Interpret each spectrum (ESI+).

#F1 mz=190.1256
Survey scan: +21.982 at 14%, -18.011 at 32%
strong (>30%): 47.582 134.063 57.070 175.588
Ion formula C9H20NOS+; adduct and structure open. Estimated probability 0.98. Retention 274 s. CE 50.
Peaks:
  134.063: C5H12NOS+
  57.070: C4H9+

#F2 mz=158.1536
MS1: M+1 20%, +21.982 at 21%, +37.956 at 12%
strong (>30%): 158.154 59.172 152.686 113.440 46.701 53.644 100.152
Tentative composition C9H20NO+. A better scan would help confirm this. Some main peaks are unassigned, so the spectrum may be mixed. Retention 274 s. CE 50.

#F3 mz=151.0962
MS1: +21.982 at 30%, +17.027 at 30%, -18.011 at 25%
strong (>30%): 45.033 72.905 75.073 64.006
C6H15O4+; most likely C6H14O4 as [M+H]+. No structure assigned. Some main peaks are unassigned, so the spectrum may be mixed. Retention 275 s. CE 50.

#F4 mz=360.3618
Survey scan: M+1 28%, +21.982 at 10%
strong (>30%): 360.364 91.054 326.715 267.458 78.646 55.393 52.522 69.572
Ion formula C25H46N+; adduct and structure open. A better scan would help confirm this. Some main peaks are unassigned, so the spectrum may be mixed. Retention 276 s. CE 50.

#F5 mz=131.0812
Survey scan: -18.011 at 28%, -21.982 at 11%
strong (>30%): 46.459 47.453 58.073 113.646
Tentative composition C5H11N2O2+. A better scan would help confirm this. Retention 277 s. CE 50.

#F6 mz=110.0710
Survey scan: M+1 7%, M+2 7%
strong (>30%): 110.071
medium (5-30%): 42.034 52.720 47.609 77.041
Ion formula C5H8N3+; adduct and structure open. A better scan would help confirm this. Retention 278 s. CE 50.

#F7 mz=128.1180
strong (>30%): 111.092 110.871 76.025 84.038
C6H14N3+; most likely C6H13N3 as [M+H]+. No structure assigned. The spectrum may be mixed. Retention 278 s. CE 50.

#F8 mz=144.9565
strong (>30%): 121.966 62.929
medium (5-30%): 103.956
Likely inorganic or metal-containing ion. Estimated probability 0.80. The spectrum may be mixed. Retention 279 s. CE 50.

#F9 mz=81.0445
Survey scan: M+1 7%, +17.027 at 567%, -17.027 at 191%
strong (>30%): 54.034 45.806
C4H5N2+; most likely C4H4N2 as [M+H]+. No structure assigned. A better scan would help confirm this. Estimated probability 0.83. Retention 281 s. CE 50.
Ranked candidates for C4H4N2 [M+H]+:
  Pyrazine, c1cnccn1 (24%)
  Succinonitrile, N#CCCC#N (4%)
  Pyrimidine, c1cncnc1 (4%)
  Pyridazine, c1ccnnc1 (4%)
  none of these (64%)
Peaks:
  54.034: C3H4N+

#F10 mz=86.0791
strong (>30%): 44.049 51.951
C4H9N2+; most likely C4H8N2 as [M+H]+. No structure assigned. The selected precursor is its M+1 isotope peak. Estimated probability 0.82. The spectrum may be mixed. Retention 281 s. CE 50.

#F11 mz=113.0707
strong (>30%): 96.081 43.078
Tentative composition C5H9N2O+. This ion alone may not settle the call. The spectrum may be mixed. Retention 281 s. CE 50.

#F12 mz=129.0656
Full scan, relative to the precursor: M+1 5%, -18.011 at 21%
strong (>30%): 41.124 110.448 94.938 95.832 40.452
Ion formula C5H9N2O2+; adduct and structure open. A better scan would help confirm this. Some main peaks are unassigned, so the spectrum may be mixed. Retention 281 s. CE 50.

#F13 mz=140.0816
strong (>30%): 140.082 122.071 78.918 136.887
C6H10N3O+; most likely C6H9N3O as [M+H]+. No structure assigned. The spectrum may be mixed. Retention 281 s. CE 50.

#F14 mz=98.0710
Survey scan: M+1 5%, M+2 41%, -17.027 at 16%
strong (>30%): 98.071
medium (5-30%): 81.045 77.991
C4H8N3+; most likely C4H7N3 as [M+H]+. No structure assigned. A better scan would help confirm this. Estimated probability 0.79. Retention 284 s. CE 50.
Peaks:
  98.071: precursor
  81.045: C4H5N2+

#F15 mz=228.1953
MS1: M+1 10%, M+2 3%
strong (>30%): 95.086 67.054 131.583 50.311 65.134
Ion formula C13H26NO2+; adduct and structure open. Estimated probability 1.00. Retention 285 s. CE 50.
Peaks:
  95.086: C7H11+
  67.054: C5H7+

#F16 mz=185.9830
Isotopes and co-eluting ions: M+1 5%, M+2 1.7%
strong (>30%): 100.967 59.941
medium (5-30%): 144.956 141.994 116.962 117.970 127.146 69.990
Likely inorganic or metal-containing ion. Estimated probability 0.80. Retention 290 s. CE 50.

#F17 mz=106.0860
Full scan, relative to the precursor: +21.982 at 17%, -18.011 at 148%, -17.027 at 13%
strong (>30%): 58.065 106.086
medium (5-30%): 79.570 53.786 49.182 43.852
C4H12NO2+; most likely C4H11NO2 as [M+H]+. No structure assigned. A better scan would help confirm this. Estimated probability 0.76. Retention 291 s. CE 50.
Ranked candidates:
  Threoninol, CC(O)C(N)CO as [M+H]+ (13%)
  4-Hydroxy-2-butanone, CC(=O)CCO as [M+NH4]+ (6%)
  2-aminopropoxymethanol, CC(N)COCO as [M+H]+ (3%)
  none of these (78%)
Peaks:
  106.086: precursor
  58.065: C3H8N+

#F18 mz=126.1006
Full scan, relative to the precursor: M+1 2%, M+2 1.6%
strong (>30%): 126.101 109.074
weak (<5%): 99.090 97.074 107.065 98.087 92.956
Losses from the precursor: NH3 to 109.074, HCN to 99.090. No confident formula. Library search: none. Retention 293 s. CE 50.

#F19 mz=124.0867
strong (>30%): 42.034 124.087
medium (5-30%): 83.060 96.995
C6H10N3+; most likely C6H9N3 as [M+H]+. No structure assigned. Estimated probability 0.77. The spectrum may be mixed. Retention 294 s. CE 50.
Ranked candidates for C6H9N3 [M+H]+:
  3,3'-Iminobispropanenitrile, N#CCCNCCC#N (26%)
  2,5-dimethylpyrimidin-4-amine, Cc1ncc(C)c(N)n1 (6%)
  none of these (68%)
Peaks:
  124.087: precursor
  83.060: C4H7N2+
  42.034: C2H4N+

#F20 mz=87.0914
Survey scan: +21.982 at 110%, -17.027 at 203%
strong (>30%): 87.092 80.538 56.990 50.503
Ion formula C4H11N2+; adduct and structure open. A better scan would help confirm this. Some main peaks are unassigned, so the spectrum may be mixed. Retention 294 s. CE 50.

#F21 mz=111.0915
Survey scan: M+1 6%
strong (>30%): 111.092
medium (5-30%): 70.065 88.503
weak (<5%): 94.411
Ion formula C6H11N2+; adduct and structure open. A better scan would help confirm this. Estimated probability 0.97. Retention 295 s. CE 50.
Peaks:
  111.092: precursor
  70.065: C4H8N+

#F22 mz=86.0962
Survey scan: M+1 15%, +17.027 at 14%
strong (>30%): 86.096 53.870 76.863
Ion formula C5H12N+; adduct and structure open. A better scan would help confirm this. Retention 298 s. CE 50.

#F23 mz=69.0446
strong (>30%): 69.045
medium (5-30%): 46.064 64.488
Ion formula C3H5N2+; adduct and structure open. Possibly formed in the source. Retention 305 s. CE 50.

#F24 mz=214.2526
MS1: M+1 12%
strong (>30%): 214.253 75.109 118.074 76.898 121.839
Tentative composition C14H32N+. Some main peaks are unassigned, so the spectrum may be mixed. Retention 314 s. CE 50.

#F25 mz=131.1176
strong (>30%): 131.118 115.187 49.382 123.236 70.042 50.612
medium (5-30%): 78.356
Ion formula C6H15N2O+; adduct and structure open. A better scan would help confirm this. The spectrum may be mixed. Retention 315 s. CE 50.

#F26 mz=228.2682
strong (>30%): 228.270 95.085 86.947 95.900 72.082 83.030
Tentative composition C15H34N+. A better scan would help confirm this. The spectrum may be mixed. Retention 315 s. CE 50.

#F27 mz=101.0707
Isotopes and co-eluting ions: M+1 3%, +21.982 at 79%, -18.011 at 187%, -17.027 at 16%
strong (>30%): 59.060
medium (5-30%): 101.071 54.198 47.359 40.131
C4H9N2O+; most likely C4H8N2O as [M+H]+. No structure assigned. A better scan would help confirm this. Estimated probability 0.78. Retention 317 s. CE 50.
Peaks:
  101.071: precursor
  59.060: C2H7N2+

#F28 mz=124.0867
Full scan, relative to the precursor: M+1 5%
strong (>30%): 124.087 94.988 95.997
Ion formula C6H10N3+; adduct and structure open. A better scan would help confirm this. Retention 317 s. CE 50.

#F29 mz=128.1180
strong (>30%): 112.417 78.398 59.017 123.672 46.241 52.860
Ion formula C6H14N3+; adduct and structure open. A better scan would help confirm this. Some main peaks are unassigned, so the spectrum may be mixed. The spectrum may be mixed. Retention 318 s. CE 50.

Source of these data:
Instrument: Thermo Orbitrap Exploris 240
Run type: blank
Project: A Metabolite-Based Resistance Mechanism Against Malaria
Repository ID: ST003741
